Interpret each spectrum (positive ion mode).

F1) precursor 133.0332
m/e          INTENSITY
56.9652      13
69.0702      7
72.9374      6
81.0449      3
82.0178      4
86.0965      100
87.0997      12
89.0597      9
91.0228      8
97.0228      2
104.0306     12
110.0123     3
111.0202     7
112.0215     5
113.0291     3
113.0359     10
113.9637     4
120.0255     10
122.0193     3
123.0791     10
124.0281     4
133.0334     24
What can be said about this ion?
Small ions: 69.0702 C5H9+. Formula: undetermined. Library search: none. Eluted at 0.5 min.

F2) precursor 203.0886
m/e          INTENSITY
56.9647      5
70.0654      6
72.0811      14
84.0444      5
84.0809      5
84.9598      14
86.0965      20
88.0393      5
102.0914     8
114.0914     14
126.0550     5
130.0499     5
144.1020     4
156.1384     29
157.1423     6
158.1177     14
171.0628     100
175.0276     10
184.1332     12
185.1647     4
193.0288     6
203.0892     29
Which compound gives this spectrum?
Neutral losses: CH4O to 171.0628. Small ions: 70.0654 C4H8N+. Formula: undetermined. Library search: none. Eluted at 0.4 min.

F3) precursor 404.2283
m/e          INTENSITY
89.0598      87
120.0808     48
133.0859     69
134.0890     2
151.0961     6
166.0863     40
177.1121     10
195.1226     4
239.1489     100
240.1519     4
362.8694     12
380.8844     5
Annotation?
Tentative formulas, best first: C19H34NO8+, score 0.60. Top candidate: [M+NH4]+ of C19H30O8. If C19H34NO8+: assigned ions: 239.1489 C10H23O6+, 195.1226 C8H19O5+, 177.1121 C8H17O4+, 166.0863 C9H12NO2+, 151.0961 C6H15O4+, 89.0598 C4H9O2+. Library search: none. Eluted at 0.6 min.

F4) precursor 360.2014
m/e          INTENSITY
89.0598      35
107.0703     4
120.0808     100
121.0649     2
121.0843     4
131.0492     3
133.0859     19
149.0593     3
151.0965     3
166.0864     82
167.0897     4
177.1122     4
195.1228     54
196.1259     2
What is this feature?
Tentative formulas, best first: C17H30NO7+, score 0.89. If C17H30NO7+: peaks explained: 195.1228 C8H19O5+, 177.1122 C8H17O4+, 166.0864 C9H12NO2+, 107.0703 C4H11O3+, 89.0598 C4H9O2+. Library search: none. Eluted at 0.5 min.

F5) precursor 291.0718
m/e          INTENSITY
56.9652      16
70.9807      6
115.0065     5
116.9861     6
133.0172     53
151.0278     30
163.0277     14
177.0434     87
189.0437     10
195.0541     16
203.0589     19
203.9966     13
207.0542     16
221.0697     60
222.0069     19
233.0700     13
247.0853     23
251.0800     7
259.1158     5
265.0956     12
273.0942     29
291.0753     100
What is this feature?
Reads as calcium adduct ion (CaC8H20O7Na+). Eluted at 0.6 min.

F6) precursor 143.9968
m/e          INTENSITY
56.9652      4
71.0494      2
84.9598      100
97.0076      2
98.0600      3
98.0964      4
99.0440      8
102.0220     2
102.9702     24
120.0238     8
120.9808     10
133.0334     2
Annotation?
Reads as inorganic or metal-containing ion. Eluted at 0.4 min.

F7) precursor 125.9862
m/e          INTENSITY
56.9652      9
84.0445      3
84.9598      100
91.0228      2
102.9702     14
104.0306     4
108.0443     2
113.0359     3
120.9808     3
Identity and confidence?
Reads as calcium adduct ion (CaC3H4NO2+). Eluted at 0.5 min.

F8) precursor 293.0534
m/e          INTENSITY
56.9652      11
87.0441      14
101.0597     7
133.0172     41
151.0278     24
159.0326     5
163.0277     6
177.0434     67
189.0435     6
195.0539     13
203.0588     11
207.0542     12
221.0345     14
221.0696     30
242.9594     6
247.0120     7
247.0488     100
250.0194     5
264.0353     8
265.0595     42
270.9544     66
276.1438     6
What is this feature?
Reads as calcium adduct ion (CaC9H17O8+). Eluted at 0.4 min.

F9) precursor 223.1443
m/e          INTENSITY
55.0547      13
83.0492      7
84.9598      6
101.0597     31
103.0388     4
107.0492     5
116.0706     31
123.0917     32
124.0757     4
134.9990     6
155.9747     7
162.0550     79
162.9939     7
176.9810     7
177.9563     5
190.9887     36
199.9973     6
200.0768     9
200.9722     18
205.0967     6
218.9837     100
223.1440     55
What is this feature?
Composition C12H19N2O2+; not identified further. This scan alone may not settle the call. Much of the strong signal is not assigned to this ion. Eluted at 0.5 min.

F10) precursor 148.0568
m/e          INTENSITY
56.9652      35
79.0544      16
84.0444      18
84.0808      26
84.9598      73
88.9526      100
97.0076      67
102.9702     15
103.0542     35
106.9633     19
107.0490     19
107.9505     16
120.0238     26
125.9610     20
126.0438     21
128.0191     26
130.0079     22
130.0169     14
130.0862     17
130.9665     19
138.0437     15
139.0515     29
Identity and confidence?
Formula: undetermined. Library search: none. Eluted at 0.6 min.

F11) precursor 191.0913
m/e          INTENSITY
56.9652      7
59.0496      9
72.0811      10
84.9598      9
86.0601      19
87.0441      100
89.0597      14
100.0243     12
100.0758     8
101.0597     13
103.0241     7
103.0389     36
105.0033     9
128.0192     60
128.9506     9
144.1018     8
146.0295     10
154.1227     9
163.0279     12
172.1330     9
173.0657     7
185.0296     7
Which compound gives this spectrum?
Ion formula probably C8H15O5+. Eluted at 0.5 min.
Annotated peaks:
59.0496 C3H7O+
87.0441 C4H7O2+
89.0597 C4H9O2+
101.0597 C5H9O2+ loss of C3H6O3
103.0389 C4H7O3+ loss of C4H8O2

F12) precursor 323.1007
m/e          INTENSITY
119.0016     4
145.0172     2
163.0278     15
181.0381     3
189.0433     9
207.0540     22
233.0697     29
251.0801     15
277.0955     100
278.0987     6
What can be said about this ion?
Reads as metal adduct ion. Eluted at 0.6 min.

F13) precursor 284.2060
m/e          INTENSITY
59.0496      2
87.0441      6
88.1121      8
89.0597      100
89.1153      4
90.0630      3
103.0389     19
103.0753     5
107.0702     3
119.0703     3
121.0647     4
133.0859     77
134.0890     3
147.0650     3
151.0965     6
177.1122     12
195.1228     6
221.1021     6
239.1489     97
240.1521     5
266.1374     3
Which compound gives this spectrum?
[M+NH4]+ of C12H26O6; best candidate, uncertain: 3,6,9,12,15-Pentaoxaheptadecan-1-ol, CCOCCOCCOCCOCCOCCO. Likely class: Organooxygen compounds. Eluted at 0.5 min.
Ranked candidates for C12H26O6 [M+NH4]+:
3,6,9,12,15-Pentaoxaheptadecan-1-ol, CCOCCOCCOCCOCCOCCO 0.53
not listed 0.47
Annotated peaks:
87.0441 C4H7O2+
89.0597 C4H9O2+
103.0389 C4H7O3+
103.0753 C5H11O2+
121.0647 C8H9O+
151.0965 C6H15O4+
195.1228 C8H19O5+ loss of C4H11NO
239.1489 C10H23O6+ loss of C2H7N

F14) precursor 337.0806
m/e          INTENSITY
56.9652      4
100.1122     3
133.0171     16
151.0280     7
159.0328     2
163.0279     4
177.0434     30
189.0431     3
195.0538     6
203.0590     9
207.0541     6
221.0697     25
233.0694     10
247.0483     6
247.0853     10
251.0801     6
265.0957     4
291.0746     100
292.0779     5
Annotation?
Reads as metal adduct ion. Eluted at 0.5 min.

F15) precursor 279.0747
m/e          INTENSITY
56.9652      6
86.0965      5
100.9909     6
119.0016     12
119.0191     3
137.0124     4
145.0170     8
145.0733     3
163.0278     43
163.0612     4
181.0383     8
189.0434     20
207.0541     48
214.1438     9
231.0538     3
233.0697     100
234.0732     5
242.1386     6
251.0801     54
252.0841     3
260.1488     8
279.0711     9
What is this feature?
Reads as metal adduct ion. Eluted at 0.4 min.

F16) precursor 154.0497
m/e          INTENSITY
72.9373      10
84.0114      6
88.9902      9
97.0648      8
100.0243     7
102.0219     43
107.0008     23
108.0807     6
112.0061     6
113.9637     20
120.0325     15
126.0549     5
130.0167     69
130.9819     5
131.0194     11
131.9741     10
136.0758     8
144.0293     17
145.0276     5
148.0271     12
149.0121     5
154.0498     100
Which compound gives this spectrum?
Ion formula probably C7H8NO3+. Much of the strong signal is not assigned to this ion. Eluted at 0.5 min.

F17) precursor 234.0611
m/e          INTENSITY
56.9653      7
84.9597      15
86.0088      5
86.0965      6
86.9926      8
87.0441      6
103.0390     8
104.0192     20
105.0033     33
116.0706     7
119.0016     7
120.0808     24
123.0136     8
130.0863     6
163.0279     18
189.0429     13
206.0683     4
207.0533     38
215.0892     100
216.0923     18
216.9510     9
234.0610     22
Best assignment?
Small ions: 130.0863 C6H12NO2+, 116.0706 C5H10NO2+, 103.0390 C4H7O3+, 87.0441 C4H7O2+. Formula: undetermined. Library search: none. Eluted at 0.5 min.

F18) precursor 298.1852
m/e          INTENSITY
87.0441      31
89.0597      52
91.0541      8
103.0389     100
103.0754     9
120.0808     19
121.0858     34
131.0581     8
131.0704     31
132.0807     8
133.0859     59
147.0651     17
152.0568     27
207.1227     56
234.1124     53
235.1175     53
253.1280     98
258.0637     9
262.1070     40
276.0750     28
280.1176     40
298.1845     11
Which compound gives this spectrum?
Ion C12H28NO7+, likely [M+NH4]+ of C12H24O7; structure open. This scan alone may not settle the call. Eluted at 0.5 min.
Ranked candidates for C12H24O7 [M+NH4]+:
CCOC(=O)COCCOCCOCCOCCO 0.21
not listed 0.79
Annotated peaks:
87.0441 C4H7O2+
89.0597 C4H9O2+
91.0541 C7H7+
103.0389 C4H7O3+
103.0754 C5H11O2+
121.0858 C5H13O3+
131.0704 C6H11O3+
147.0651 C6H11O4+
207.1227 C9H19O5+ loss of C3H9NO2
235.1175 C10H19O6+ loss of C2H9NO
253.1280 C10H21O7+ loss of C2H7N
298.1845 precursor

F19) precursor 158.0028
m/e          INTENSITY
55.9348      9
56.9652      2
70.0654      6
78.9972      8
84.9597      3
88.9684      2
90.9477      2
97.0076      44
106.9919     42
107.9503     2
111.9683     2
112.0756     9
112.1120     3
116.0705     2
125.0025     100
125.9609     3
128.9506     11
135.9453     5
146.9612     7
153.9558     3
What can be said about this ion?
Formula: undetermined. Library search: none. Eluted at 0.6 min.

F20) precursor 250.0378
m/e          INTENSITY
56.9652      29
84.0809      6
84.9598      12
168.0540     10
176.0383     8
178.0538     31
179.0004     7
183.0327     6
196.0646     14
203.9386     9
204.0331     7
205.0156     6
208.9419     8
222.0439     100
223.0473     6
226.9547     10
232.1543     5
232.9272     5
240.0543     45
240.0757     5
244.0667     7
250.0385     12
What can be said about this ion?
Reads as calcium adduct ion (CaC10H12NO4+). Eluted at 0.5 min.

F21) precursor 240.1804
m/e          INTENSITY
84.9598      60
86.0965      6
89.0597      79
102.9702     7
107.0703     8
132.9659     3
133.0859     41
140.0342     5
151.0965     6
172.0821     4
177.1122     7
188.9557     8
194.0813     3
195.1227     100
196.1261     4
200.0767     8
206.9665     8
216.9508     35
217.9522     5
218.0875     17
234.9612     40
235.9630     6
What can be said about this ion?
[M+NH4]+ of C10H22O5; best candidate, uncertain: 3,6,9,12-Tetraoxatetradecan-1-ol, CCOCCOCCOCCOCCO. Much of the strong signal is not assigned to this ion. Eluted at 0.4 min.

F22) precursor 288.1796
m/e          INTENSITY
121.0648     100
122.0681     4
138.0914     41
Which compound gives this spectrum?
Small ions: 138.0914 C8H12NO+. Tentative formulas, best first: C14H26NO5+, score 0.29. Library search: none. Eluted at 0.4 min.

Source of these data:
Organism: Homo sapiens
Mass spectrometer: Q Exactive
Study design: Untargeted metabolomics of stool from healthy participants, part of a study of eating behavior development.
Material: stool
Method: C18 RP-UHPLC, Q Exactive, positive mode
Clinical group: healthy
Extract: ethanol-water (9:1)
Title: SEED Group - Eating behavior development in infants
Tags: Metabolomics
MassIVE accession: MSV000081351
